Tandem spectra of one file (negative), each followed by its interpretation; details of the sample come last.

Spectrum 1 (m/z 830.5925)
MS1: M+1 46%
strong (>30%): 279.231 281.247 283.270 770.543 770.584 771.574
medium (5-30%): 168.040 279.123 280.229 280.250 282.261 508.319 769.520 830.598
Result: Ion C45H85NO10P-, likely [M+HCOO]- of C44H84NO8P; structure open. Likely class: Glycerophospholipids. RT = 4.6 min Collision energy 20.
Fragment ions: 830.598 = precursor | 771.574 = C43H82NO8P-• | 770.543 = C43H79O9P-• | 281.247 = C18H33O2- | 280.229 = C17H30NO2- | 279.231 = C18H31O2- | 279.123 = C15H19O5-

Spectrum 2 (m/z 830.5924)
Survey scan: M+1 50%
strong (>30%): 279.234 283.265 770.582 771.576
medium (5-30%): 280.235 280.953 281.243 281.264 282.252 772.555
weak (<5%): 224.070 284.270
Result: Composition C45H85NO10P-; not identified further. Likely class: Glycerophospholipids. RT = 4.6 min Collision energy 20.
Fragment ions: 772.555 = C42H79NO9P- (loss of C3H6O) | 771.576 = C43H82NO8P-• | 283.265 = C18H35O2- | 279.234 = C18H31O2- | 224.070 = C7H15NO5P-

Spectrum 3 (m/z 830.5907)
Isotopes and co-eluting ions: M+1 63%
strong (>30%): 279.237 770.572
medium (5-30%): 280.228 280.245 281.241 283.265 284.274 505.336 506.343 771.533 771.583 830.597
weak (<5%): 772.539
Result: Composition C45H85NO10P-; not identified further. RT = 4.7 min Collision energy 20.

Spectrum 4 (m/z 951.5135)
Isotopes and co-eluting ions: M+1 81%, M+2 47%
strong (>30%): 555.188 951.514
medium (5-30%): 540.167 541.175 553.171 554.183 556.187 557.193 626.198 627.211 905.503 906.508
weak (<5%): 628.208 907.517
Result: Losses from the precursor: CO2 to 907.517, CH2O2 to 905.503. RT = 4.7 min Collision energy 20.

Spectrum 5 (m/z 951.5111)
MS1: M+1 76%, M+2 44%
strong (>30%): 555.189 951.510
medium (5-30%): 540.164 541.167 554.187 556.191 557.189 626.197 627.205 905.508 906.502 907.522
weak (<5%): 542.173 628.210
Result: Losses from the precursor: CO2 to 907.522, CH2O2 to 905.508. RT = 4.7 min Collision energy 20.

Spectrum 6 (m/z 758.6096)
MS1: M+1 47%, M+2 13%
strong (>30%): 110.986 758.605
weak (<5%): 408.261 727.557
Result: Tentative formulas, best first: C43H85NO7P- (93% of fragment height). RT = 4.9 min Collision energy 20.

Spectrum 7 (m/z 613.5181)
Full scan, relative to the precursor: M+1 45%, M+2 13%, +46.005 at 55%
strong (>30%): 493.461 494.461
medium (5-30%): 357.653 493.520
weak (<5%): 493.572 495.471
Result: Tentative formulas, best first: C35H69N2O6- (79% of fragment height). RT = 5.0 min Collision energy 20.

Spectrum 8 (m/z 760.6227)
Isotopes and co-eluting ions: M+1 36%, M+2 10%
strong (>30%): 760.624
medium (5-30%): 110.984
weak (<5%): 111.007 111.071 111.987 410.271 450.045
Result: Ion formula probably C43H87NO7P-. RT = 5.1 min Collision energy 20.
Fragment ions: 760.624 = precursor | 110.984 = CH4O4P-

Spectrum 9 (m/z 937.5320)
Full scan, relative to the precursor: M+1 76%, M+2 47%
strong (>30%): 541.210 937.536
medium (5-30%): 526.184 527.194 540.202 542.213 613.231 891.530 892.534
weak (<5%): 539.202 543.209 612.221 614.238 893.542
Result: Losses from the precursor: CO2 to 893.542, CH2O2 to 891.530. RT = 5.2 min Collision energy 20.

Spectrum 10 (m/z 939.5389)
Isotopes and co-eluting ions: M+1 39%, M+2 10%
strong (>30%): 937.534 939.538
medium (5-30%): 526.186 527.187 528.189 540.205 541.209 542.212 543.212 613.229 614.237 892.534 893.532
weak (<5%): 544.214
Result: Losses from the precursor: CH2O2 to 893.532. RT = 5.3 min Collision energy 20.

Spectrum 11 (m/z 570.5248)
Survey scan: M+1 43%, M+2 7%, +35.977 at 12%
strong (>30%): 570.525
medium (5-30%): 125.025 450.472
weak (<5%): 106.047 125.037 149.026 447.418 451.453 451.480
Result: [M-H]- of C38H69NO2; probably N-[2-(4-hydroxyphenyl)ethyl]triacontanamide, CCCCCCCCCCCCCCCCCCCCCCCCCCCCCC(=O)NCCc1ccc(O)cc1 or a near isomer. Likely class: Phenols. This scan alone may not settle the call. RT = 5.4 min Collision energy 20.
Chance of each structure for C38H69NO2 [M-H]-: N-[2-(4-hydroxyphenyl)ethyl]triacontanamide, CCCCCCCCCCCCCCCCCCCCCCCCCCCCCC(=O)NCCc1ccc(O)cc1: 0.71 | other: 0.29
Fragment ions: 570.525 = precursor | 451.453 = C30H59O2- | 450.472 = C30H60NO- | 447.418 = C30H55O2-

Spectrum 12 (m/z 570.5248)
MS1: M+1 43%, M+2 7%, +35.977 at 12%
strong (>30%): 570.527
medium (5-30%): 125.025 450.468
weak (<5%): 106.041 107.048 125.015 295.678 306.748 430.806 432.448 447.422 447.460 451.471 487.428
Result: [M-H]- of C38H69NO2; probably N-[2-(4-hydroxyphenyl)ethyl]triacontanamide, CCCCCCCCCCCCCCCCCCCCCCCCCCCCCC(=O)NCCc1ccc(O)cc1 or a near isomer. Likely class: Phenols. This scan alone may not settle the call. RT = 5.4 min Collision energy 20.
Chance of each structure for C38H69NO2 [M-H]-: N-[2-(4-hydroxyphenyl)ethyl]triacontanamide, CCCCCCCCCCCCCCCCCCCCCCCCCCCCCC(=O)NCCc1ccc(O)cc1: 0.71 | other: 0.29
Fragment ions: 570.527 = precursor | 450.468 = C30H60NO- | 447.460 = C31H59O- | 447.422 = C30H55O2-

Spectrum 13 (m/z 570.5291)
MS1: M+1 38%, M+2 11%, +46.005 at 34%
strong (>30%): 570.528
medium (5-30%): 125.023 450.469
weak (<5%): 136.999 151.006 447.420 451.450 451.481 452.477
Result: [M-H]- of C38H69NO2; probably N-[2-(4-hydroxyphenyl)ethyl]triacontanamide, CCCCCCCCCCCCCCCCCCCCCCCCCCCCCC(=O)NCCc1ccc(O)cc1 or a near isomer. Likely class: Phenols. RT = 5.4 min Collision energy 20.
Chance of each structure for C38H69NO2 [M-H]-: N-[2-(4-hydroxyphenyl)ethyl]triacontanamide, CCCCCCCCCCCCCCCCCCCCCCCCCCCCCC(=O)NCCc1ccc(O)cc1: 0.71 | other: 0.29
Fragment ions: 570.528 = precursor | 451.450 = C30H59O2- | 450.469 = C30H60NO- | 447.420 = C30H55O2-

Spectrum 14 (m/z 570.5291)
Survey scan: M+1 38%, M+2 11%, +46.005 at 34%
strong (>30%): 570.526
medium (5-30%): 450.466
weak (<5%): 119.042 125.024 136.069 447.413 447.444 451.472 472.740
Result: [M-H]- of C38H69NO2; probably N-[2-(4-hydroxyphenyl)ethyl]triacontanamide, CCCCCCCCCCCCCCCCCCCCCCCCCCCCCC(=O)NCCc1ccc(O)cc1 or a near isomer. Likely class: Phenols. This scan alone may not settle the call. RT = 5.4 min Collision energy 20.
Chance of each structure for C38H69NO2 [M-H]-: N-[2-(4-hydroxyphenyl)ethyl]triacontanamide, CCCCCCCCCCCCCCCCCCCCCCCCCCCCCC(=O)NCCc1ccc(O)cc1: 0.71 | other: 0.29
Fragment ions: 570.526 = precursor | 450.466 = C30H60NO-

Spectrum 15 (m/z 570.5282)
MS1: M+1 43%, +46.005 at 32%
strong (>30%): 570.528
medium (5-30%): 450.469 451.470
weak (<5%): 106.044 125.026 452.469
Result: [M-H]- of C38H69NO2; a weak lead is N-[2-(4-hydroxyphenyl)ethyl]triacontanamide, CCCCCCCCCCCCCCCCCCCCCCCCCCCCCC(=O)NCCc1ccc(O)cc1 or something close to it. Likely class: Phenols. RT = 5.5 min Collision energy 20.
Chance of each structure for C38H69NO2 [M-H]-: N-[2-(4-hydroxyphenyl)ethyl]triacontanamide, CCCCCCCCCCCCCCCCCCCCCCCCCCCCCC(=O)NCCc1ccc(O)cc1: 0.57 | other: 0.43
Fragment ions: 570.528 = precursor | 450.469 = C30H60NO-

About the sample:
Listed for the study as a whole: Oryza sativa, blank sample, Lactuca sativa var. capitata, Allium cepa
MS platform: Waters Xevo G2 Q-Tof
Sample: cultivar: White star; tissue: leaf, stem; growth med: soil (promix and vermiculite); organism: Allium fistulosum
Project: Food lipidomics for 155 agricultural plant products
